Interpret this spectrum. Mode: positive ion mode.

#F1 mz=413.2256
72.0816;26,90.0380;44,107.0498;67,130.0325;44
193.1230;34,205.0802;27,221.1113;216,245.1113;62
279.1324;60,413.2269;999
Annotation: Small ions: 107.0498 C7H7O+, 72.0816 C4H10N+. RT = 162 s

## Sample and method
Organism: Mus musculus
Acquired on: Q Exactive Plus
Sample metadata: extract: methanol-water then dichloromethane-methanol; treatment: influenza A virus infection; method: C8 reverse phase, positive polarity, ddMS2, Q Exactive Plus; health: influenza; material: lung tissue; latitude and longitude as deposited: 35.19 N, 97.44 W
Study: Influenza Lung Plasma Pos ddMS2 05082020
